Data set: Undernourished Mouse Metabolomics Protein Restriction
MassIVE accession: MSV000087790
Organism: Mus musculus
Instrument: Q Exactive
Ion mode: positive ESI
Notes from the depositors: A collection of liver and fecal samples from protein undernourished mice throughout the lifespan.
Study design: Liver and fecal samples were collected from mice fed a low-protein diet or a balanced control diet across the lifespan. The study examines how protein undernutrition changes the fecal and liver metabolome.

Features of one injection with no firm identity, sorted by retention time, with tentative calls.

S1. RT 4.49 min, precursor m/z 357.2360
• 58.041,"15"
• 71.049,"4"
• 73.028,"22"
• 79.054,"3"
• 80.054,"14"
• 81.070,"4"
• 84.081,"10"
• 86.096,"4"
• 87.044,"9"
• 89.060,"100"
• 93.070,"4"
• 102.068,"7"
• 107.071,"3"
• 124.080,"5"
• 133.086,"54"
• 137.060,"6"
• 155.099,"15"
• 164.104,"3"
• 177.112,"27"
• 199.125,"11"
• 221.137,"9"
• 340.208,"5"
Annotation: Low-mass fragments fit 137.060 C8H9O2+, 133.086 C6H13O3+, 89.060 C4H9O2+, 87.044 C4H7O2+, 84.081 C5H10N+, 73.028 C3H5O2+.

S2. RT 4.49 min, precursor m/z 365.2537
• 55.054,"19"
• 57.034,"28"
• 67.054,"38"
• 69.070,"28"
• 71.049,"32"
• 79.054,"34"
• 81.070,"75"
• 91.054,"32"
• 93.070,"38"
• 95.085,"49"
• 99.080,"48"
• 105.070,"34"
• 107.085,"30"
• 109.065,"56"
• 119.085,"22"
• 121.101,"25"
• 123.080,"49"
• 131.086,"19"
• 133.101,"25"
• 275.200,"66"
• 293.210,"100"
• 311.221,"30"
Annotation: C18H37O7+; most likely C18H36O7 as [M+H]+. No structure assigned.
Fragment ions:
  m/z 55.054 C4H7+
  m/z 57.034 C3H5O+
  m/z 67.054 C5H7+
  m/z 69.070 C5H9+
  m/z 71.049 C4H7O+
  m/z 79.054 C6H7+
  m/z 81.070 C6H9+
  m/z 91.054 C7H7+
  m/z 93.070 C7H9+
  m/z 95.085 C7H11+
  m/z 99.080 C6H11O+
  m/z 105.070 C8H9+
  m/z 107.085 C8H11+
  m/z 109.065 C7H9O+
  m/z 119.085 C9H11+
  m/z 121.101 C9H13+
  m/z 123.080 C8H11O+
  m/z 131.086 C10H11+
  m/z 133.101 C10H13+
  m/z 275.200 C18H27O2+ loss of H10O5
  m/z 293.210 C18H29O3+ loss of H8O4
  m/z 311.221 C18H31O4+ loss of 3 H2O

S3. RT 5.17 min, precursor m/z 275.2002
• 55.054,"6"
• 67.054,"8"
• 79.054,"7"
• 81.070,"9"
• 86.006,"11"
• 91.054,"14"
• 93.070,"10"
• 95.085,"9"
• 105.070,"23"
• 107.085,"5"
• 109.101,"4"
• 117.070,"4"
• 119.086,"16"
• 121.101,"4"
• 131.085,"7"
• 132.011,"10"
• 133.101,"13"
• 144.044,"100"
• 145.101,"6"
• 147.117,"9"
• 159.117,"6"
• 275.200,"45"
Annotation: Ion formula C18H27O2+; adduct and structure open. Possibly formed in the source.

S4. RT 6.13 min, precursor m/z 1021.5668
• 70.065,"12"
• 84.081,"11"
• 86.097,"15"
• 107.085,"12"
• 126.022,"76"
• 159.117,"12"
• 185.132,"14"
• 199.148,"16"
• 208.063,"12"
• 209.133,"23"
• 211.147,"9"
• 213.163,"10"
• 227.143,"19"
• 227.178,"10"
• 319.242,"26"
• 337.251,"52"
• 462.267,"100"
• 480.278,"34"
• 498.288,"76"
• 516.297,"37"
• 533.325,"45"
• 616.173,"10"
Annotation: Low-mass fragments fit 159.117 C12H15+, 107.085 C8H11+, 86.097 C5H12N+, 84.081 C5H10N+, 70.065 C4H8N+.

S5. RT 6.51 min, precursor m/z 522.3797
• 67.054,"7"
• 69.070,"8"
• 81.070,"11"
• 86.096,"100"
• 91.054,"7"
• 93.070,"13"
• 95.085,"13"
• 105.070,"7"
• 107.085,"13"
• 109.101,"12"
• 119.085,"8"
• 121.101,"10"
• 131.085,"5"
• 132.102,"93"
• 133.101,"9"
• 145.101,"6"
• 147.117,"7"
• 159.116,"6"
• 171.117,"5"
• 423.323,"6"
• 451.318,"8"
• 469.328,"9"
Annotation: Best ion formula, uncertain: C30H52NO6+. A better scan would help confirm this.
Fragment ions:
  m/z 67.054 C5H7+
  m/z 69.070 C5H9+
  m/z 81.070 C6H9+
  m/z 91.054 C7H7+
  m/z 93.070 C7H9+
  m/z 95.085 C7H11+
  m/z 105.070 C8H9+
  m/z 107.085 C8H11+
  m/z 109.101 C8H13+
  m/z 119.085 C9H11+
  m/z 121.101 C9H13+
  m/z 131.085 C10H11+
  m/z 133.101 C10H13+
  m/z 145.101 C11H13+
  m/z 147.117 C11H15+
  m/z 159.116 C12H15+
  m/z 171.117 C13H15+

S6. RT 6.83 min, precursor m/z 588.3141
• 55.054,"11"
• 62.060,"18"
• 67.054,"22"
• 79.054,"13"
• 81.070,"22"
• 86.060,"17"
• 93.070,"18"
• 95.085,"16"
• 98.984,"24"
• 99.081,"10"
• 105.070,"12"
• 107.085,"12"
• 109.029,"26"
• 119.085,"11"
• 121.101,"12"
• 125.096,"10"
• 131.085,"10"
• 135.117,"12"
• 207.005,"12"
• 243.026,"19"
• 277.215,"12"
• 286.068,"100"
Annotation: Best ion formula, uncertain: C25H51NO12P+. A better scan would help confirm this.
Fragment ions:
  m/z 55.054 C4H7+
  m/z 62.060 C2H8NO+
  m/z 67.054 C5H7+
  m/z 79.054 C6H7+
  m/z 81.070 C6H9+
  m/z 86.060 C4H8NO+
  m/z 93.070 C7H9+
  m/z 95.085 C7H11+
  m/z 98.984 H4O4P+
  m/z 99.081 C6H11O+
  m/z 105.070 C8H9+
  m/z 107.085 C8H11+
  m/z 109.029 C6H5O2+
  m/z 119.085 C9H11+
  m/z 121.101 C9H13+
  m/z 125.096 C8H13O+
  m/z 131.085 C10H11+
  m/z 135.117 C10H15+
  m/z 207.005 C6H8O6P+
  m/z 243.026 C6H12O8P+
  m/z 277.215 C18H29O2+
  m/z 286.068 C8H17NO8P+

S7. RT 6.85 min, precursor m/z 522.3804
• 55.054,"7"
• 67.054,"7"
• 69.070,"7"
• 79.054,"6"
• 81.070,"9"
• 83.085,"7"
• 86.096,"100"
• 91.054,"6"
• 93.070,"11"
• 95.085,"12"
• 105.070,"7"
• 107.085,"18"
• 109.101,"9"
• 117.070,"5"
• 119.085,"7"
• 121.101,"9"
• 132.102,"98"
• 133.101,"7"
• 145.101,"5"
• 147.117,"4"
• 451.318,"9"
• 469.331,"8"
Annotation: Low-mass fragments fit 133.101 C10H13+, 132.102 C6H14NO2+, 121.101 C9H13+, 119.085 C9H11+, 109.101 C8H13+, 107.085 C8H11+, 105.070 C8H9+, 95.085 C7H11+, 93.070 C7H9+, 91.054 C7H7+, 86.096 C5H12N+, 83.085 C6H11+, 81.070 C6H9+, 79.054 C6H7+, 69.070 C5H9+, 67.054 C5H7+, 55.054 C4H7+. Tentative formulas, best first: C30H52NO6+ (96% of fragment height).

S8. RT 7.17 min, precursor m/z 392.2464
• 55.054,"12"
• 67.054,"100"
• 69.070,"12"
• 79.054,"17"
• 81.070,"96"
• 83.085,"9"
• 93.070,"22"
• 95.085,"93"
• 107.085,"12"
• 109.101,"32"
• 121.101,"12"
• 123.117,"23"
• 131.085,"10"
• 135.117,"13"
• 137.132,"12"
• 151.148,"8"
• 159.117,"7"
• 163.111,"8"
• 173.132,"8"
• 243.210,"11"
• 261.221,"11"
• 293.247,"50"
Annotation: C19H38NO5S+; most likely C19H34O5S as [M+NH4]+. No structure assigned.
Fragment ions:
  m/z 55.054 C4H7+
  m/z 67.054 C5H7+
  m/z 69.070 C5H9+
  m/z 79.054 C6H7+
  m/z 81.070 C6H9+
  m/z 83.085 C6H11+
  m/z 93.070 C7H9+
  m/z 95.085 C7H11+
  m/z 107.085 C8H11+
  m/z 109.101 C8H13+
  m/z 121.101 C9H13+
  m/z 123.117 C9H15+
  m/z 131.085 C10H11+
  m/z 135.117 C10H15+
  m/z 137.132 C10H17+
  m/z 151.148 C11H19+
  m/z 159.117 C12H15+
  m/z 163.111 C11H15O+
  m/z 173.132 C13H17+
  m/z 243.210 C18H27+
  m/z 261.221 C18H29O+
  m/z 293.247 C19H33O2+ loss of H5NO3S

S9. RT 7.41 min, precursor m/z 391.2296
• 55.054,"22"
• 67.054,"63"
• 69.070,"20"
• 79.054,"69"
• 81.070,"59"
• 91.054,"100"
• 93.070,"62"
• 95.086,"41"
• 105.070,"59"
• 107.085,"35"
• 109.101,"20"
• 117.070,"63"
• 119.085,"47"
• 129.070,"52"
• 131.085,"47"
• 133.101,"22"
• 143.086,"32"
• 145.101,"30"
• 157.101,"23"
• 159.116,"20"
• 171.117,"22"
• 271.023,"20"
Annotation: Tentative formulas, best first: C23H35O3S+ (97% of fragment height). Assuming C23H35O3S+: peaks explained: 171.117 C13H15+, 159.116 C12H15+, 157.101 C12H13+, 145.101 C11H13+, 143.086 C11H11+, 133.101 C10H13+, 131.085 C10H11+, 129.070 C10H9+, 119.085 C9H11+, 117.070 C9H9+, 109.101 C8H13+, 107.085 C8H11+, 105.070 C8H9+, 95.086 C7H11+, 93.070 C7H9+, 91.054 C7H7+, 81.070 C6H9+, 79.054 C6H7+, 69.070 C5H9+, 67.054 C5H7+, 55.054 C4H7+.

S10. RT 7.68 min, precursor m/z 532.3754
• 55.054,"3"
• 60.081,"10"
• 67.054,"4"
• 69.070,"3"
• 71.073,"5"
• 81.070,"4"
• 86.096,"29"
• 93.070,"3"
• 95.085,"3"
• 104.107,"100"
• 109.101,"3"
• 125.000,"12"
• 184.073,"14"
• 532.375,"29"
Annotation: Tentatively the lipid LPC O-20:3 (C28H54NO6P, [M+H]+).
Fragment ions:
  m/z 60.081 C3H10N+
  m/z 67.054 C5H7+
  m/z 81.070 C6H9+
  m/z 86.096 C5H12N+
  m/z 104.107 C5H14NO+
  m/z 125.000 C2H6O4P+
  m/z 184.073 C5H15NO4P+
  m/z 532.375 C28H55NO6P+ precursor

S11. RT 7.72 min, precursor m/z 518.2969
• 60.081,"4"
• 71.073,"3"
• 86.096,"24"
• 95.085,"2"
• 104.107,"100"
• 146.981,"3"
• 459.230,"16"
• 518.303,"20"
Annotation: Low-mass fragments fit 104.107 C5H14NO+, 86.096 C5H12N+. Tentative formulas, best first: C25H44NO10+ (78% of fragment height).

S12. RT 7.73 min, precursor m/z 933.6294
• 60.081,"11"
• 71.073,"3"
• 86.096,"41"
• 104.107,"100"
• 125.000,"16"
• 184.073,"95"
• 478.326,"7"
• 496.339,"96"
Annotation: Low-mass fragments fit 104.107 C5H14NO+, 86.096 C5H12N+, 60.081 C3H10N+.

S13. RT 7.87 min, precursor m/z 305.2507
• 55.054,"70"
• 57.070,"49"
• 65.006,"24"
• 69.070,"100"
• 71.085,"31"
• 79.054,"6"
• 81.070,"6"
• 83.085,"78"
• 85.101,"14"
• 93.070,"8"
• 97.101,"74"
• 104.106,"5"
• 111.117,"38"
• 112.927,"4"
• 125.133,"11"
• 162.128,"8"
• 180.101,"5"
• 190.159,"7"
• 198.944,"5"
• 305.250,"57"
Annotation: Low-mass fragments fit 104.106 C5H14NO+, 97.101 C7H13+, 93.070 C7H9+, 85.101 C6H13+, 83.085 C6H11+, 81.070 C6H9+, 79.054 C6H7+, 71.085 C5H11+, 69.070 C5H9+, 57.070 C4H9+, 55.054 C4H7+. Tentative formulas, best first: C17H37O2S+ (84% of fragment height).

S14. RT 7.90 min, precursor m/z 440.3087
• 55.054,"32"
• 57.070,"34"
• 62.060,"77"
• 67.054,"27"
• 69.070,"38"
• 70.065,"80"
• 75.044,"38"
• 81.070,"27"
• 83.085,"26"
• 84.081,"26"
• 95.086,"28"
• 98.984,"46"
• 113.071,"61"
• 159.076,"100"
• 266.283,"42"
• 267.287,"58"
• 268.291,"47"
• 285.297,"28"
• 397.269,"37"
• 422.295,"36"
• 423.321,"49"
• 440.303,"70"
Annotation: Low-mass fragments fit 159.076 C6H11N2O3+, 113.071 C5H9N2O+, 95.086 C7H11+, 84.081 C5H10N+, 83.085 C6H11+, 81.070 C6H9+, 75.044 C3H7O2+, 70.065 C4H8N+, 69.070 C5H9+, 67.054 C5H7+, 62.060 C2H8NO+, 57.070 C4H9+, 55.054 C4H7+.

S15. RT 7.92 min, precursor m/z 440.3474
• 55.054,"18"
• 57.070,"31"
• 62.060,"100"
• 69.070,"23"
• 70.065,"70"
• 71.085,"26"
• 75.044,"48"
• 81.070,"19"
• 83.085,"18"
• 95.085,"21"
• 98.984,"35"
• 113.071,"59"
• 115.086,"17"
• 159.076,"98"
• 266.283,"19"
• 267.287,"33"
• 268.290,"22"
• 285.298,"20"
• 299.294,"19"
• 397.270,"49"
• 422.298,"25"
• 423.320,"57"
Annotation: Tentatively the lipid FA 18:1 amide of citrulline (C24H45N3O4, [M+H]+).
Fragment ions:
  m/z 55.054 C4H7+
  m/z 57.070 C4H9+
  m/z 62.060 C2H8NO+
  m/z 69.070 C5H9+
  m/z 70.065 C4H8N+
  m/z 71.085 C5H11+
  m/z 75.044 C3H7O2+
  m/z 81.070 C6H9+
  m/z 83.085 C6H11+
  m/z 95.085 C7H11+
  m/z 113.071 C5H9N2O+
  m/z 115.086 C5H11N2O+
  m/z 159.076 C6H11N2O3+
  m/z 266.283 C18H36N+
  m/z 299.294 C19H39O2+
  m/z 423.320 C24H43N2O4+ loss of NH3
